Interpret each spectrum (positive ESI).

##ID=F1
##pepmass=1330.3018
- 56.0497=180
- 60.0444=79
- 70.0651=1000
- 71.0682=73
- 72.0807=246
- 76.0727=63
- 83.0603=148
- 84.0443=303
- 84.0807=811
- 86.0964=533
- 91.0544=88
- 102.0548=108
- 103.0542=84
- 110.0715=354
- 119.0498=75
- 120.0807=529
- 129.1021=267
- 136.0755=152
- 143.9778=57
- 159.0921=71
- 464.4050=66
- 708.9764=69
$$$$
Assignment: By mass alone: 159.0921 C10H11N2+, 136.0755 C8H10NO+, 129.1021 C6H13N2O+, 120.0807 C8H10N+, 110.0715 C5H8N3+, 103.0542 C8H7+, 102.0548 C4H8NO2+, 91.0544 C7H7+, 86.0964 C5H12N+, 84.0807 C5H10N+, 84.0443 C4H6NO+, 83.0603 C4H7N2+, 72.0807 C4H10N+, 70.0651 C4H8N+, 60.0444 C2H6NO+, 56.0497 C3H6N+. Often a marker: 136.0755 (tyrosine immonium), 120.0807 (phenylalanine immonium), 110.0715 (histidine immonium); isomers are possible. No formula scored well. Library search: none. It comes off at 5.0 min.

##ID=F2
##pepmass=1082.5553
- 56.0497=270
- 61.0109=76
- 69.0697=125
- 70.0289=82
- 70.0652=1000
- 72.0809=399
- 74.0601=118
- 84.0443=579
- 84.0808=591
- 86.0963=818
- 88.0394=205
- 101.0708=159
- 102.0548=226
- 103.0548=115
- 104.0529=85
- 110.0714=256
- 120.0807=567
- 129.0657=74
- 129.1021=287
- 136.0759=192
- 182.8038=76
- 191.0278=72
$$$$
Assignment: By mass alone: 136.0759 C8H10NO+, 129.1021 C6H13N2O+, 129.0657 C5H9N2O2+, 120.0807 C8H10N+, 110.0714 C5H8N3+, 102.0548 C4H8NO2+, 101.0708 C4H9N2O+, 88.0394 C3H6NO2+, 86.0963 C5H12N+, 84.0808 C5H10N+, 84.0443 C4H6NO+, 74.0601 C3H8NO+, 72.0809 C4H10N+, 70.0652 C4H8N+, 70.0289 C3H4NO+, 69.0697 C5H9+, 56.0497 C3H6N+. Often a marker: 136.0759 (tyrosine immonium), 120.0807 (phenylalanine immonium), 110.0714 (histidine immonium); isomers are possible. No formula scored well. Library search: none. It comes off at 5.2 min.

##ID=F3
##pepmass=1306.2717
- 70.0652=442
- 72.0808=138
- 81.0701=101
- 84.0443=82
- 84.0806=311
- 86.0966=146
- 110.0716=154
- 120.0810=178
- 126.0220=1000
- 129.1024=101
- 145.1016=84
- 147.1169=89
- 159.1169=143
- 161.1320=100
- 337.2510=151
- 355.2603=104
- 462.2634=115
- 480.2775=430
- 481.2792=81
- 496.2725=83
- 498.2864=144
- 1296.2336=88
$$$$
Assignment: By mass alone: 161.1320 C12H17+, 159.1169 C12H15+, 147.1169 C11H15+, 145.1016 C11H13+, 129.1024 C6H13N2O+, 120.0810 C8H10N+, 110.0716 C5H8N3+, 86.0966 C5H12N+, 84.0806 C5H10N+, 84.0443 C4H6NO+, 81.0701 C6H9+, 72.0808 C4H10N+, 70.0652 C4H8N+. Often a marker: 120.0810 (phenylalanine immonium), 110.0716 (histidine immonium), 84.0806 (lysine or pipecolate immonium); isomers are possible. No formula scored well. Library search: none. It comes off at 5.2 min.

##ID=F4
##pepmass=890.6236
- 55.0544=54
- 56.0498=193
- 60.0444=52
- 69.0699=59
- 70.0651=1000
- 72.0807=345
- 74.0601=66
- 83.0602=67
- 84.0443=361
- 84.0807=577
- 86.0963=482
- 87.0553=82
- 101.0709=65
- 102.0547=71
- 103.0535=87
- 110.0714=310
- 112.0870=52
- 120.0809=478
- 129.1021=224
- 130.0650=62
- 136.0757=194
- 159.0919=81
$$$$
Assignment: By mass alone: 159.0919 C10H11N2+, 136.0757 C8H10NO+, 130.0650 C9H8N+, 129.1021 C6H13N2O+, 120.0809 C8H10N+, 112.0870 C5H10N3+, 110.0714 C5H8N3+, 102.0547 C4H8NO2+, 101.0709 C4H9N2O+, 87.0553 C3H7N2O+, 86.0963 C5H12N+, 84.0807 C5H10N+, 84.0443 C4H6NO+, 83.0602 C4H7N2+, 74.0601 C3H8NO+, 72.0807 C4H10N+, 70.0651 C4H8N+, 69.0699 C5H9+, 60.0444 C2H6NO+, 56.0498 C3H6N+, 55.0544 C4H7+. Often a marker: 136.0757 (tyrosine immonium), 120.0809 (phenylalanine immonium), 110.0714 (histidine immonium); isomers are possible. No formula scored well. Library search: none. It comes off at 5.3 min.

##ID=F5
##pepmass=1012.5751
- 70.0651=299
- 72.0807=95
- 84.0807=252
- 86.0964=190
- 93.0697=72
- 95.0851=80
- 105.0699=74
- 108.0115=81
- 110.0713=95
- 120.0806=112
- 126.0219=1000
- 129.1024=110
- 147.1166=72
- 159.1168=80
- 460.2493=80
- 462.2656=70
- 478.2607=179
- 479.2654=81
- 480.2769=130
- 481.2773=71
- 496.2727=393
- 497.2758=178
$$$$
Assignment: By mass alone: 159.1168 C12H15+, 147.1166 C11H15+, 129.1024 C6H13N2O+, 120.0806 C8H10N+, 110.0713 C5H8N3+, 105.0699 C8H9+, 95.0851 C7H11+, 93.0697 C7H9+, 86.0964 C5H12N+, 84.0807 C5H10N+, 72.0807 C4H10N+, 70.0651 C4H8N+. Often a marker: 86.0964 (leucine or isoleucine immonium), 84.0807 (lysine or pipecolate immonium), 70.0651 (proline immonium); isomers are possible. No formula scored well. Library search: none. It comes off at 5.4 min.

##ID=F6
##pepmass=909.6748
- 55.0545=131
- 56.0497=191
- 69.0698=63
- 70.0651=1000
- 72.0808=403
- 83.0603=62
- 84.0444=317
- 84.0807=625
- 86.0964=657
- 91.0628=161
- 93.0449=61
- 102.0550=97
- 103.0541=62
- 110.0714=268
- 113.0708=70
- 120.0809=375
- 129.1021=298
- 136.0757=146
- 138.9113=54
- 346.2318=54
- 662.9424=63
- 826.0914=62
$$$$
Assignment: By mass alone: 136.0757 C8H10NO+, 129.1021 C6H13N2O+, 120.0809 C8H10N+, 113.0708 C5H9N2O+, 110.0714 C5H8N3+, 103.0541 C8H7+, 102.0550 C4H8NO2+, 93.0449 C5H5N2+, 86.0964 C5H12N+, 84.0807 C5H10N+, 84.0444 C4H6NO+, 83.0603 C4H7N2+, 72.0808 C4H10N+, 70.0651 C4H8N+, 69.0698 C5H9+, 56.0497 C3H6N+, 55.0545 C4H7+. Often a marker: 120.0809 (phenylalanine immonium), 110.0714 (histidine immonium), 86.0964 (leucine or isoleucine immonium); isomers are possible. No formula scored well. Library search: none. It comes off at 5.4 min.

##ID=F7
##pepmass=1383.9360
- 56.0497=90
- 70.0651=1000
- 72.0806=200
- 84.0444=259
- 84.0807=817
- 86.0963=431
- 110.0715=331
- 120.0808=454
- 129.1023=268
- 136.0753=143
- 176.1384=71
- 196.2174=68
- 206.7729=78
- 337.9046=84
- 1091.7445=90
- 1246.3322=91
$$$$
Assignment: By mass alone: 136.0753 C8H10NO+, 129.1023 C6H13N2O+, 120.0808 C8H10N+, 110.0715 C5H8N3+, 86.0963 C5H12N+, 84.0807 C5H10N+, 84.0444 C4H6NO+, 72.0806 C4H10N+, 70.0651 C4H8N+, 56.0497 C3H6N+. Often a marker: 120.0808 (phenylalanine immonium), 110.0715 (histidine immonium), 86.0963 (leucine or isoleucine immonium); isomers are possible. No formula scored well. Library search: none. It comes off at 5.4 min.

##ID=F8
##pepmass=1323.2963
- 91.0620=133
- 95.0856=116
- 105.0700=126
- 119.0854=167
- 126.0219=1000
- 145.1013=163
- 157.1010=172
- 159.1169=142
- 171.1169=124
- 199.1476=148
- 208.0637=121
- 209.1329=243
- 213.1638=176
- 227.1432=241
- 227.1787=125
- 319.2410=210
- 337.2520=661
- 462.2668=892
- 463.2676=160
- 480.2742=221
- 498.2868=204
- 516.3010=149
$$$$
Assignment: By mass alone: 171.1169 C13H15+, 159.1169 C12H15+, 157.1010 C12H13+, 145.1013 C11H13+, 119.0854 C9H11+, 105.0700 C8H9+, 95.0856 C7H11+. No formula scored well. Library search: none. It comes off at 5.5 min.

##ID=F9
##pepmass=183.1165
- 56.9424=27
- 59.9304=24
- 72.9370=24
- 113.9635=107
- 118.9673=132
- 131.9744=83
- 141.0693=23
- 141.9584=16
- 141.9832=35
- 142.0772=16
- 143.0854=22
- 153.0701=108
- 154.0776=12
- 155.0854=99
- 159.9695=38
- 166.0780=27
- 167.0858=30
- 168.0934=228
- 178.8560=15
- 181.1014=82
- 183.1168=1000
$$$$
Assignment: The ion is C14H15+. It comes off at 5.7 min.

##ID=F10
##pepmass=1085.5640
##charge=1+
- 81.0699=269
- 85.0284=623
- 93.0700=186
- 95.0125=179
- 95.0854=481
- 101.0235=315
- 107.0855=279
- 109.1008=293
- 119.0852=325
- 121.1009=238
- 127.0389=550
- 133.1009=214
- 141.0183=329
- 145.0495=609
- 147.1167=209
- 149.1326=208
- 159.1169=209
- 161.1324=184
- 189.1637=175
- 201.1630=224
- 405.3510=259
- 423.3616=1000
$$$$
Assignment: By mass alone: 161.1324 C12H17+, 159.1169 C12H15+, 149.1326 C11H17+, 147.1167 C11H15+, 145.0495 C6H9O4+, 141.0183 C6H5O4+, 133.1009 C10H13+, 127.0389 C6H7O3+, 121.1009 C9H13+, 119.0852 C9H11+, 109.1008 C8H13+, 107.0855 C8H11+, 101.0235 C4H5O3+, 95.0854 C7H11+, 95.0125 C5H3O2+, 93.0700 C7H9+, 85.0284 C4H5O2+, 81.0699 C6H9+. No formula scored well. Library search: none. It comes off at 6.3 min.

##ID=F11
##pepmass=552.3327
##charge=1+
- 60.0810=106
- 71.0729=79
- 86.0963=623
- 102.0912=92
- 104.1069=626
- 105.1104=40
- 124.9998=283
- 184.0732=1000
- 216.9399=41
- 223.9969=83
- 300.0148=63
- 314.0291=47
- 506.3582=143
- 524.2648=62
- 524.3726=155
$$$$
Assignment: By mass alone: 104.1069 C5H14NO+, 102.0912 C5H12NO+, 86.0963 C5H12N+, 60.0810 C3H10N+. Often a marker: 104.1069 (choline); isomers are possible. No formula scored well. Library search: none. It comes off at 8.2 min.

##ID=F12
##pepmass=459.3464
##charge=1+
- 55.0546=159 <C4H7+>
- 57.0701=93 <C4H9+>
- 69.0700=236 <C5H9+>
- 79.0542=88 <C6H7+>
- 81.0702=196 <C6H9+>
- 83.0858=119 <C6H11+>
- 93.0701=83 <C7H9+>
- 95.0858=118 <C7H11+>
- 97.1013=95 <C7H13+>
- 109.1013=95 <C8H13+>
- 119.0857=79 <C9H11+>
- 121.1012=93 <C9H13+>
- 137.0968=125 <C9H13O+>
- 149.0967=174 <C10H13O+>
- 165.0909=1000 <C10H13O2+>
- 175.1117=76 <C12H15O+>
- 177.0917=74 <C11H13O2+>
- 191.1082=82
- 205.1228=97 <C13H17O2+>
- 413.3412=81 <C28H45O2+ loss of CH2O2>
- 441.3337=173
- 459.3464=92 <precursor>
$$$$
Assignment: Likely formula C29H46O4 ([M+H]+, ion C29H47O4+). Class: Prenol lipids. Estimated probability 0.81. It comes off at 9.0 min.
Candidates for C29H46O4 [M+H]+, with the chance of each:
  CC(=CCCC(C)CCCC(C)CCCC1(C)CCc2c(C)c(O)c(C)c(C)c2O1)C(=O)O (in silico) 0.09
  Cc1c(C)c2c(c(C=O)c1O)CCC(C)(C(=O)CCC(C)CCCC(C)CCCC(C)C)O2 0.07
  Cc1c(C)c2c(c(C)c1OCCCCC(=O)O)CCC(C)(C=CCC(C)CCCC(C)C)O2 0.04
  something else 0.80

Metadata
Source: Mus musculus
Mass spectrometer: Q Exactive
Sample: material: ileum; extract: 70% methanol
Project: BAAT knockout mouse metabolome
Tags: Mouse, bile acid, BAAT
Repository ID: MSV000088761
